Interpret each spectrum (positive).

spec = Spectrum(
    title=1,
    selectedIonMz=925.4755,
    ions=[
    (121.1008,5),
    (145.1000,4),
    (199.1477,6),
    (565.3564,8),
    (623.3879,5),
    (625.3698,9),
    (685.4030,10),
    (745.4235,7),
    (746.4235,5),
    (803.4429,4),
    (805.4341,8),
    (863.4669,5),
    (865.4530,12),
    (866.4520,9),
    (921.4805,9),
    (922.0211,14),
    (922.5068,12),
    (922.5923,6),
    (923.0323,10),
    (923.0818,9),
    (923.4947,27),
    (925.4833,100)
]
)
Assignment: Losses from the precursor: C2H4O2 to 865.4530. Fragments with one fitting formula: 121.1008 C9H13+. tR 6.8 min.

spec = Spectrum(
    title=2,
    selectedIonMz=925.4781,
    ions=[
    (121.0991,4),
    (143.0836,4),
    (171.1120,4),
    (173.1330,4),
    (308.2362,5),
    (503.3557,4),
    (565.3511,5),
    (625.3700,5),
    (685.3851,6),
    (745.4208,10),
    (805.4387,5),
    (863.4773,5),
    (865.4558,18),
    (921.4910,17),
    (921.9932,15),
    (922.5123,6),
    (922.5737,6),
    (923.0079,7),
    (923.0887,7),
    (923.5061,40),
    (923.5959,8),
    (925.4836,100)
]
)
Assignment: Losses from the precursor: C2H4O2 to 865.4558. Fragments with one fitting formula: 173.1330 C13H17+. tR 6.8 min.

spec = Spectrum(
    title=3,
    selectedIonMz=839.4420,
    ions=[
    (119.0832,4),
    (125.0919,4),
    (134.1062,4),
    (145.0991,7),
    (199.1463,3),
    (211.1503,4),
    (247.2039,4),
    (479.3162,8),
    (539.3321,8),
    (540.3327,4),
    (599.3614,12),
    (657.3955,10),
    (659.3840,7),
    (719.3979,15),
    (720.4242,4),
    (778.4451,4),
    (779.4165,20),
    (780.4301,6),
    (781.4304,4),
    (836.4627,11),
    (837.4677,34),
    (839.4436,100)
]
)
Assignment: Ion formula probably C41H68NaO16+. This scan alone may not settle the call. Confidence 0.78. tR 6.8 min.
Annotated peaks: 839.4436: precursor; 779.4165: C39H64NaO14+ loss of C2H4O2; 778.4451: C40H67NaO13+•; 659.3840: C30H59O15+; 599.3614: C28H55O13+; 539.3321: C31H48NaO6+

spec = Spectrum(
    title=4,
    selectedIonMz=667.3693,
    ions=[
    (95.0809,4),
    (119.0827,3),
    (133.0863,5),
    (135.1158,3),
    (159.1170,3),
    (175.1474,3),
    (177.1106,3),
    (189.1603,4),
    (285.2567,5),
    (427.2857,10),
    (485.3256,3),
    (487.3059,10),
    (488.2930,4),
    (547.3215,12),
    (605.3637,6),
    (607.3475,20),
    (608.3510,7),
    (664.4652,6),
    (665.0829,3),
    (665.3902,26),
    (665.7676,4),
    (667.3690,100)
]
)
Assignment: Losses from the precursor: C2H4O2 to 607.3475, C6H12O6 to 487.3059. Fragments with one fitting formula: 159.1170 C12H15+, 135.1158 C10H15+, 133.0863 C6H13O3+. Possible markers: 133.0863 (polyethylene glycol unit). tR 6.8 min.

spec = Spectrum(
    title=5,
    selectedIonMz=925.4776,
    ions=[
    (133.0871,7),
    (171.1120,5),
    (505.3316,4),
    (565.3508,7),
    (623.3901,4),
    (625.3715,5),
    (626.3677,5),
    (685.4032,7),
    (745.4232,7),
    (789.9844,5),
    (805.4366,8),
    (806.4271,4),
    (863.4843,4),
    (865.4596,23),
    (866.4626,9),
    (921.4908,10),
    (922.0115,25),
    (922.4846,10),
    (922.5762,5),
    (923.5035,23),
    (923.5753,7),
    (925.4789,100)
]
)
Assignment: Ion formula probably C45H74NaO18+. This scan alone may not settle the call. tR 6.8 min.

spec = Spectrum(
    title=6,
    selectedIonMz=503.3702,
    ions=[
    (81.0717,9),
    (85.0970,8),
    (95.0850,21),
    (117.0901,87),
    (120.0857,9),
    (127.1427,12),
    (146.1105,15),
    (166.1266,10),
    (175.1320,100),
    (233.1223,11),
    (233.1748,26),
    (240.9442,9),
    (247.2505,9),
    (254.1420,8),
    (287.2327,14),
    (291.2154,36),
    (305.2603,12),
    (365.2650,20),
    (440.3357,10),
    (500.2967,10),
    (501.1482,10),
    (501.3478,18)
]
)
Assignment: Ion formula probably C31H51O5+. This scan alone may not settle the call. Confidence 0.69. tR 6.8 min.
Annotated peaks: 291.2154: C15H31O5+; 233.1748: C12H25O4+; 175.1320: C9H19O3+; 117.0901: C6H13O2+; 95.0850: C7H11+

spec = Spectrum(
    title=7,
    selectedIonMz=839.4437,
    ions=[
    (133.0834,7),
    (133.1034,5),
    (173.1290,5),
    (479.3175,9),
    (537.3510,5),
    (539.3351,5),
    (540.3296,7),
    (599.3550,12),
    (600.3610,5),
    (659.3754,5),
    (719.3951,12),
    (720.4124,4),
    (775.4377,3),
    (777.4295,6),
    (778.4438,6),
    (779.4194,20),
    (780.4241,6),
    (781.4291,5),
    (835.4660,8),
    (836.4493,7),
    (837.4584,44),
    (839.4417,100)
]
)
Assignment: Ion formula probably C41H68NaO16+. This scan alone may not settle the call. Confidence 0.75. tR 6.8 min.
Annotated peaks: 839.4417: precursor; 781.4291: C39H66NaO14+ loss of C2H2O2; 778.4438: C40H67NaO13+•; 777.4295: C38H65O16+ loss of C3H3Na; 659.3754: C35H56NaO10+; 599.3550: C33H52NaO8+; 540.3296: C29H48O9+•; 539.3351: C31H48NaO6+; 537.3510: C32H50NaO5+; 479.3175: C24H47O9+

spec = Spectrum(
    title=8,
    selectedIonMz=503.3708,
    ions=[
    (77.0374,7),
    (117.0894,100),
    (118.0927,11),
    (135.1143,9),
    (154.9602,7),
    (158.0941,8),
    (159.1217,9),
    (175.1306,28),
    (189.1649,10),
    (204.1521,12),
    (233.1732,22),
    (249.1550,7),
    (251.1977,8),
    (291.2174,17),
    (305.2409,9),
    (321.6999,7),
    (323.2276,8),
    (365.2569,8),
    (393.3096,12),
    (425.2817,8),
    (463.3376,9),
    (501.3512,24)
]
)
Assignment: Ion formula probably C31H51O5+. This scan alone may not settle the call. Much of the strong signal is not assigned to this ion. tR 6.8 min.

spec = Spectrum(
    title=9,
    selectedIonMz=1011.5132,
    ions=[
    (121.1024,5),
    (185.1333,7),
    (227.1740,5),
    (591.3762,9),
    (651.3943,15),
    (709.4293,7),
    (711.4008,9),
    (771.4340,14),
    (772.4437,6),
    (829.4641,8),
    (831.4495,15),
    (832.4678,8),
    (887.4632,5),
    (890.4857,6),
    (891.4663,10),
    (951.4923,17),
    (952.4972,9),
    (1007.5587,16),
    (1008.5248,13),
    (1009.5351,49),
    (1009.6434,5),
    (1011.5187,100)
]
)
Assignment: Ion formula probably C49H80NaO20+. Confidence 0.54. tR 6.8 min.
Annotated peaks: 1011.5187: precursor; 831.4495: C43H68NaO14+; 829.4641: C44H70NaO13+; 711.4008: C30H63O18+; 591.3762: C30H55O11+

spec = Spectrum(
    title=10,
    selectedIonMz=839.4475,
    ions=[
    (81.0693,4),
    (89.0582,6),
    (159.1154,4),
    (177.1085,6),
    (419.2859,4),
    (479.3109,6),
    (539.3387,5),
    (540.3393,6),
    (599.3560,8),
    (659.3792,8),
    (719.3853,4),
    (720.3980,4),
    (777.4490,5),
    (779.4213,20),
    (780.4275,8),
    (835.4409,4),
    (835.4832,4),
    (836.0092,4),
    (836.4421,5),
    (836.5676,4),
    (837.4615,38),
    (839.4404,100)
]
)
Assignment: Losses from the precursor: C2H4O2 to 779.4213, C6H12O6 to 659.3792. Fragments with one fitting formula: 81.0693 C6H9+. tR 6.8 min.

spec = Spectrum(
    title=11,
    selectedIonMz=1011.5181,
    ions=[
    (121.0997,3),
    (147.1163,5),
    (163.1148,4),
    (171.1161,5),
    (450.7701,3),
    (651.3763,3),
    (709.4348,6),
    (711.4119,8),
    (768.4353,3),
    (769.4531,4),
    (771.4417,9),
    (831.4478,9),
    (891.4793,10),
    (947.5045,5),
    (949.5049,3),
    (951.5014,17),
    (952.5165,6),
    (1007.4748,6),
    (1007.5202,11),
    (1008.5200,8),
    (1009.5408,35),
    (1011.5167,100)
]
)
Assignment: Ion formula probably C49H80NaO20+. This scan alone may not settle the call. tR 6.8 min.

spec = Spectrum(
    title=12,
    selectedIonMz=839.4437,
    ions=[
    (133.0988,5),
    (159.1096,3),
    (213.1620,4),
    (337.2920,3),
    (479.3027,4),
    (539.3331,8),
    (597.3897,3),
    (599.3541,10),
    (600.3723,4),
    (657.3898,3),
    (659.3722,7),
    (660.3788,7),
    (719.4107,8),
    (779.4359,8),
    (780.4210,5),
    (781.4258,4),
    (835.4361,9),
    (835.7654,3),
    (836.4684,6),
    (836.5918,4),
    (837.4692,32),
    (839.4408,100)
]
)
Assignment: Ion formula probably C41H68NaO16+. This scan alone may not settle the call. tR 6.8 min.

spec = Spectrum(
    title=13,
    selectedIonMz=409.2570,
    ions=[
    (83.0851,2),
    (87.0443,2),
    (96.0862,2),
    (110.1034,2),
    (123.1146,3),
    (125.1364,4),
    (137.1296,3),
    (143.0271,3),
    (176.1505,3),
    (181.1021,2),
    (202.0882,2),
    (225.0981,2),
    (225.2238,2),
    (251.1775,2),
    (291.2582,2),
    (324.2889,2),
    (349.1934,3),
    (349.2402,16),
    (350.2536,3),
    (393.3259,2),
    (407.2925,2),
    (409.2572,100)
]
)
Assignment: Ion formula probably C21H38NaO6+. This scan alone may not settle the call. tR 6.8 min.

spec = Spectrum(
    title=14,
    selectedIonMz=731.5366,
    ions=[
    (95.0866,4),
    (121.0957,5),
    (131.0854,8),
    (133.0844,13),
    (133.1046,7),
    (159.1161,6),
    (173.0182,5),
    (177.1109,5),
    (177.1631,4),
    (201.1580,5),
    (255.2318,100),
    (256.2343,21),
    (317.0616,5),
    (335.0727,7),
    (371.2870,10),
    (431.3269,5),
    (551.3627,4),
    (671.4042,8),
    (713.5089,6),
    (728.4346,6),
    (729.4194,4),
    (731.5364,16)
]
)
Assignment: Fragments with one fitting formula: 159.1161 C12H15+, 131.0854 C10H11+. tR 6.8 min.

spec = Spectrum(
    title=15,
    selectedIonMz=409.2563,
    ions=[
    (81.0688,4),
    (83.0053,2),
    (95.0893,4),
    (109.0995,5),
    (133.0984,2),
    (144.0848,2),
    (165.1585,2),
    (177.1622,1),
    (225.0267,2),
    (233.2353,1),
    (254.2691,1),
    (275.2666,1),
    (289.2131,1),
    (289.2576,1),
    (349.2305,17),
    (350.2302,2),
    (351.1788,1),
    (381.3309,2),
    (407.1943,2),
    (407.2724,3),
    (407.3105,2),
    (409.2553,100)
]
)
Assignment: Ion formula probably C21H38NaO6+. tR 6.8 min.

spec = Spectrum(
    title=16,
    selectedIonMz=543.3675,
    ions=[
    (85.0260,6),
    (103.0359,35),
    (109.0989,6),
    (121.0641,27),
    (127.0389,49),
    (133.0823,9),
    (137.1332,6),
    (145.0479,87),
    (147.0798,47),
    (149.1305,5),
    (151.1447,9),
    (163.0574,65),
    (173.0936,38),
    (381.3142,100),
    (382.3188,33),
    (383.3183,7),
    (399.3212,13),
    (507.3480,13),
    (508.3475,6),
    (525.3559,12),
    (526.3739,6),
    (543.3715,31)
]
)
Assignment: Losses from the precursor: H2O to 525.3559, 2 H2O to 507.3480, C6H10O5 to 381.3142. Fragments with one fitting formula: 137.1332 C10H17+. tR 6.8 min.

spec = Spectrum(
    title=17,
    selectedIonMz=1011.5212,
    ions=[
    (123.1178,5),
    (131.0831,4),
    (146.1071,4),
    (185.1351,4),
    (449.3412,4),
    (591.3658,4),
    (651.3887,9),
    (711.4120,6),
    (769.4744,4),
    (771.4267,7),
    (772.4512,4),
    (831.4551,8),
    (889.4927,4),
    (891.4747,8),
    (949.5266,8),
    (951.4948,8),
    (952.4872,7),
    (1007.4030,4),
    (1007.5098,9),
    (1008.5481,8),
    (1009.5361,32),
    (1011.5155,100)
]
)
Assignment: Losses from the precursor: C2H4O2 to 951.4948, C6H12O6 to 831.4551. tR 6.8 min.

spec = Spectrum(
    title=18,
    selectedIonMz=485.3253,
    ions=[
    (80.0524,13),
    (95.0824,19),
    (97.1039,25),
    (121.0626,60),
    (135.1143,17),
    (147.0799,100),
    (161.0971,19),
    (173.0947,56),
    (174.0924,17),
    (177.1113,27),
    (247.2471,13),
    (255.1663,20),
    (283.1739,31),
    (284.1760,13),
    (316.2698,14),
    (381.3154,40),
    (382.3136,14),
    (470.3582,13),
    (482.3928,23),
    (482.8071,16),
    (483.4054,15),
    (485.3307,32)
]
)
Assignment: Ion formula probably C30H45O5+. Much of the strong signal is not assigned to this ion. tR 6.9 min.

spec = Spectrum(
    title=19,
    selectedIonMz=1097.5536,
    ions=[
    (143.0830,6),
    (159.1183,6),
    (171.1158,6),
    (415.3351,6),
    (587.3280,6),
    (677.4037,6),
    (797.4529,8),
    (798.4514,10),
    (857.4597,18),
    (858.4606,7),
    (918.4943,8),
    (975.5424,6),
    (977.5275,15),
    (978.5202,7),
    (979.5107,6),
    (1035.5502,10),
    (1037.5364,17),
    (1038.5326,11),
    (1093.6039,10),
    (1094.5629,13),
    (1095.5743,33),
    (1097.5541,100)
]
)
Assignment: Ion formula probably C53H86NaO22+. This scan alone may not settle the call. Confidence 0.69. tR 6.9 min.
Annotated peaks: 1097.5541: precursor; 1035.5502: C52H84NaO19+ loss of CH2O3; 171.1158: C13H15+

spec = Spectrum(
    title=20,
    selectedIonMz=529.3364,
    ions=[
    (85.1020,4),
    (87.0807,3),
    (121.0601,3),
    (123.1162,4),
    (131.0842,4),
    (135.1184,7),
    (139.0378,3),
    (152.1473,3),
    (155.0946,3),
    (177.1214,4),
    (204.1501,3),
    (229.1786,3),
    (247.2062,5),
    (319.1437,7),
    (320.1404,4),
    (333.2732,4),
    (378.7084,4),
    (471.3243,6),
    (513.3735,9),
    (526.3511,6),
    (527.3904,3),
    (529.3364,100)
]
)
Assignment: Ion formula C26H50NaO9+; adduct and structure open. This scan alone may not settle the call. tR 6.9 min.

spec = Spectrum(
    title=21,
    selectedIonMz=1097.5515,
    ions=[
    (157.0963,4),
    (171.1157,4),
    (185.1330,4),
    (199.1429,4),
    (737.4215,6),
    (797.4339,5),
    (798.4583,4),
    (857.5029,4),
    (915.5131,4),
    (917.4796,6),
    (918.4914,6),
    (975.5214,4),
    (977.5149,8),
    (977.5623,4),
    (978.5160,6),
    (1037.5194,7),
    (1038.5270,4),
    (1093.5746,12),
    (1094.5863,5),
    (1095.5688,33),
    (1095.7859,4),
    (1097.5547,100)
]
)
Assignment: Ion formula probably C53H86NaO22+. This scan alone may not settle the call. tR 6.9 min.

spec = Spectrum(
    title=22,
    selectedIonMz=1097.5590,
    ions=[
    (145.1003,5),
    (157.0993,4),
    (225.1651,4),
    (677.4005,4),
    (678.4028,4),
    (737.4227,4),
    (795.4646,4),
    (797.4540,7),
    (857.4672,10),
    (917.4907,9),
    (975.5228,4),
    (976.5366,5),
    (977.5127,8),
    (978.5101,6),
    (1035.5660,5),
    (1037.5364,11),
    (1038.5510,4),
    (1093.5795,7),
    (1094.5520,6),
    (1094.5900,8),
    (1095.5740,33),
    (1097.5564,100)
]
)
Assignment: Losses from the precursor: C2H4O2 to 1037.5364, C6H12O6 to 917.4907. Fragments with one fitting formula: 145.1003 C11H13+. tR 6.9 min.

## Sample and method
Species: Homo sapiens
MS platform: maXis
Study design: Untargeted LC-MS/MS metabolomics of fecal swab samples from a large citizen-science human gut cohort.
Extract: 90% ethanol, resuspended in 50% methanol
Material: feces
Study: AmericanGut3K dataset
